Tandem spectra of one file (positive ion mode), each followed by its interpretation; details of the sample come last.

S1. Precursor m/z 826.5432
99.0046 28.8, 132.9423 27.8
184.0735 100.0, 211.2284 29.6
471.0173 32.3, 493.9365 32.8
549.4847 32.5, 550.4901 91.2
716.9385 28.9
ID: Best ion formula, uncertain: C41H81NO13P+. This scan alone may not settle the call. Observed at 375 s. Collision energy 21.

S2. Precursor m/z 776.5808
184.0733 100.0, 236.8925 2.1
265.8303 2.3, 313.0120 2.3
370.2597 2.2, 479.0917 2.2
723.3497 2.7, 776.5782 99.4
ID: Tentatively the lipid PC 34:1;O (C42H82NO9P, [M+H]+). This scan alone may not settle the call. Confidence 0.69. Observed at 376 s. Collision energy 21.
Peaks:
- m/z 776.5782 C42H83NO9P+ (precursor)
- m/z 184.0733 C5H15NO4P+

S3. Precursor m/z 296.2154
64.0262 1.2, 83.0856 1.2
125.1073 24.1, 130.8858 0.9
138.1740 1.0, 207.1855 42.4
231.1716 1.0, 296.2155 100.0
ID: Ranked ion formulas (unconfirmed): C16H30N3S+ (76% of fragment height). If right, neutral C16H29N3S, [M+H]+. If C16H30N3S+: fragments: 207.1855 C13H23N2+, 125.1073 C7H13N2+. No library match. Observed at 382 s. Collision energy 21.

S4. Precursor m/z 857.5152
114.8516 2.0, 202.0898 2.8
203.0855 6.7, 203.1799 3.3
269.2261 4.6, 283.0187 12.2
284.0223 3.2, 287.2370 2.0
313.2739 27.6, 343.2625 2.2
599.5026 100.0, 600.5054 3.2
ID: Ion C43H79NaO13P+, likely [M+Na]+ of C43H79O13P; structure open. Likely class: Glycerophospholipids. This scan alone may not settle the call. Confidence 0.90. Observed at 382 s. Collision energy 21.
Peaks:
- m/z 313.2739 C19H37O3+
- m/z 283.0187 C6H13NaO9P+
- m/z 269.2261 C20H29+
- m/z 203.0855 C16H11+

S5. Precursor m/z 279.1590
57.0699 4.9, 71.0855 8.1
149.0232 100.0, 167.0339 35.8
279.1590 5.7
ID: Tentatively MEHP, CCCCC(CC)COC(=O)c1ccccc1C(=O)O (C16H22O4, [M+H]+). Likely class: Benzene and substituted derivatives. Confidence 0.67. Observed at 375 s. Collision energy 21.
Peaks:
- m/z 279.1590 C16H23O4+ (precursor)
- m/z 167.0339 C8H7O4+
- m/z 149.0232 C8H5O3+
- m/z 71.0855 C5H11+
- m/z 57.0699 C4H9+
Candidates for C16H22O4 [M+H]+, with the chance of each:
- 0.67 MEHP, CCCCC(CC)COC(=O)c1ccccc1C(=O)O
- 0.04 Octyl hydrogen phthalate, CCCCCCCCOC(=O)c1ccccc1C(=O)O
- 0.29 none of these

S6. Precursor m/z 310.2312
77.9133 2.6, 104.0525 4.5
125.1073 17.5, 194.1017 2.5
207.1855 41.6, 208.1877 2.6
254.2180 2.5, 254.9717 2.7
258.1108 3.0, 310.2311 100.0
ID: Tentatively N,N'-dicyclohexylthiomorpholine-4-carboximidamide, C1CCC(N=C(NC2CCCCC2)N2CCSCC2)CC1 (C17H31N3S, [M+H]+). Confidence 0.56. Observed at 378 s. Collision energy 21.
Peaks:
- m/z 310.2311 C17H32N3S+ (precursor)
- m/z 207.1855 C13H23N2+
- m/z 125.1073 C7H13N2+
- m/z 104.0525 C4H10NS+
Candidates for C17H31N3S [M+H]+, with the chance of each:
- 0.56 N,N'-dicyclohexylthiomorpholine-4-carboximidamide, C1CCC(N=C(NC2CCCCC2)N2CCSCC2)CC1
- 0.44 none of these

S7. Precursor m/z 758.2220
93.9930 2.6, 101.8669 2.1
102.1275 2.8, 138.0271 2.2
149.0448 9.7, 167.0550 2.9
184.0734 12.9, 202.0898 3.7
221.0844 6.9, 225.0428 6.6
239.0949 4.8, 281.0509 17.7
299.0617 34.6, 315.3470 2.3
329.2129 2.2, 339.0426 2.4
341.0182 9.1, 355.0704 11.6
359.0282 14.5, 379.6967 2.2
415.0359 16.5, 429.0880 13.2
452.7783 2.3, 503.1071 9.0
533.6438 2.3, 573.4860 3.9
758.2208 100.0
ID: No formula scored well. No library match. Observed at 379 s. Collision energy 21.

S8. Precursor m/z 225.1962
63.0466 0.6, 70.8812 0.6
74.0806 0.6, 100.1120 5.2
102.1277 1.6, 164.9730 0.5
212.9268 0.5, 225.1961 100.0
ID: Tentatively Dicyclohexylurea, O=C(NC1CCCCC1)NC1CCCCC1 (C13H24N2O, [M+H]+). Confidence 0.52. Observed at 382 s. Collision energy 21.
Peaks:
- m/z 225.1961 C13H25N2O+ (precursor)
- m/z 102.1277 C6H16N+
- m/z 100.1120 C6H14N+
Candidates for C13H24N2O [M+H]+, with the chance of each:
- 0.52 Dicyclohexylurea, O=C(NC1CCCCC1)NC1CCCCC1
- 0.48 none of these

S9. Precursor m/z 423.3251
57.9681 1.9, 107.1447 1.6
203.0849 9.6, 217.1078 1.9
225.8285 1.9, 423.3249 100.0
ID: Ranked ion formulas (unconfirmed): C29H43O2+ (37% of fragment height). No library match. Observed at 378 s. Collision energy 21.

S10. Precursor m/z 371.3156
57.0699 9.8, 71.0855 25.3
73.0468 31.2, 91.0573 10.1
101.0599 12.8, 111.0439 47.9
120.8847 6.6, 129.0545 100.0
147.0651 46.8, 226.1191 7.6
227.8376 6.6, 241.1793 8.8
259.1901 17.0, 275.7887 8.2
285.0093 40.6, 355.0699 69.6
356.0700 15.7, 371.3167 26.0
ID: Tentatively Di(2-ethylhexyl) adipate, CCCCC(CC)COC(=O)CCCCC(=O)OCC(CC)CCCC (C22H42O4, [M+H]+). Likely class: Fatty Acyls. Confidence 0.70. Observed at 378 s. Collision energy 21.
Peaks:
- m/z 371.3167 C22H43O4+ (precursor)
- m/z 259.1901 C14H27O4+
- m/z 241.1793 C14H25O3+
- m/z 147.0651 C6H11O4+
- m/z 129.0545 C6H9O3+
- m/z 111.0439 C6H7O2+
- m/z 101.0599 C5H9O2+
- m/z 71.0855 C5H11+
- m/z 57.0699 C4H9+
Candidates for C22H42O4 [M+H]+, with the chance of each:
- 0.70 Di(2-ethylhexyl) adipate, CCCCC(CC)COC(=O)CCCCC(=O)OCC(CC)CCCC
- 0.07 Dioctyl adipate, CCCCCCCCOC(=O)CCCCC(=O)OCCCCCCCC
- 0.23 none of these

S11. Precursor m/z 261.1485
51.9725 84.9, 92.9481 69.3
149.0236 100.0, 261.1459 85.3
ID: Best ion formula, uncertain: C16H21O3+. Observed at 378 s. Collision energy 21.

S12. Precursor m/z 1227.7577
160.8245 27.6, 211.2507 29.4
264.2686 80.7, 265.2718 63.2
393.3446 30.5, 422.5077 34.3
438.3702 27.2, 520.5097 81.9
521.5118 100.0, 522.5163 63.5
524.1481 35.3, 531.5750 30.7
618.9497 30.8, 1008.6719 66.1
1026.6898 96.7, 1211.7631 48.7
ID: Composition C60H111N2O23+; not identified further. Much of the strong signal is not assigned to this ion. Observed at 374 s. Collision energy 21.

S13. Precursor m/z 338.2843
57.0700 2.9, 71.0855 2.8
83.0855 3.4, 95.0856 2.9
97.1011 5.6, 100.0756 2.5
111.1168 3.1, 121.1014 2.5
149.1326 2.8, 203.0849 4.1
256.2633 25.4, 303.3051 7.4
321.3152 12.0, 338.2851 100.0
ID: No formula scored well. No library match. The spectrum may be mixed. Observed at 374 s. Collision energy 21.

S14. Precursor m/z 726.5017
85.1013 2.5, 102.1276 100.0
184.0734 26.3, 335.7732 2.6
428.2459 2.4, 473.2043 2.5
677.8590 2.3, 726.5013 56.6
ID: No formula scored well. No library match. Observed at 376 s. Collision energy 21.

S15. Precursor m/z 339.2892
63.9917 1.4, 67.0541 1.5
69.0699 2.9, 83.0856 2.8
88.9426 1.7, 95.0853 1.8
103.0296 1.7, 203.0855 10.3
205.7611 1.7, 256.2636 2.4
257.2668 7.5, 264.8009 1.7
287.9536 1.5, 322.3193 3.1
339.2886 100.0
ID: Composition C21H39O3+; not identified further. This scan alone may not settle the call. The spectrum may be mixed. Observed at 380 s. Collision energy 21.

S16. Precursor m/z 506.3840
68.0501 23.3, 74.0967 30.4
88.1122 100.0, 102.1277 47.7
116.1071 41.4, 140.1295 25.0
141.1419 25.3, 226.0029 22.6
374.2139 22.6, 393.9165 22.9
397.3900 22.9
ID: Best ion formula, uncertain: C30H52NO5+. Confidence 0.85. Observed at 376 s. Collision energy 21.
Peaks:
- m/z 116.1071 C6H14NO+
- m/z 102.1277 C6H16N+
- m/z 88.1122 C5H14N+
- m/z 74.0967 C4H12N+
- m/z 68.0501 C4H6N+

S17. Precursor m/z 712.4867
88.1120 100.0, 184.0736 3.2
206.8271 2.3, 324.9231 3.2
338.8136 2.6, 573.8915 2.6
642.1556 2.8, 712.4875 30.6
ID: Ranked ion formulas (unconfirmed): C37H72NNaO8P+ (59% of fragment height). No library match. Observed at 375 s. Collision energy 21.

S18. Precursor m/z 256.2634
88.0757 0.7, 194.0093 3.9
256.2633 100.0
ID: Composition C16H34NO+; not identified further. This scan alone may not settle the call. Observed at 379 s. Collision energy 21.

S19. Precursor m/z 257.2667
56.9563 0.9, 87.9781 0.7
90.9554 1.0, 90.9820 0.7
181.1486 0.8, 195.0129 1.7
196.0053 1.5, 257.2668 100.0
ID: Best ion formula, uncertain: C16H34NO+. The selected precursor is its M+1 isotope peak. Observed at 380 s. Collision energy 21.

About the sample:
Organism or sample type: Homo sapiens; human cytomegalovirus
Acquired on: Thermo Orbitrap Exploris 240
Material: cultured primary fibroblast cells
Treatment: HCMV infection with vehicle (water)
Method: positive mode, reversed phase C18
Strain: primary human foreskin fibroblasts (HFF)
Time: 72 hours post infection
Run details: dna synthesis inhibtor: H20 Time
Data set: Measuring PC lipids in HCMV infected fibroblasts treated with phosphonoacetic acid (PAA).
Accession: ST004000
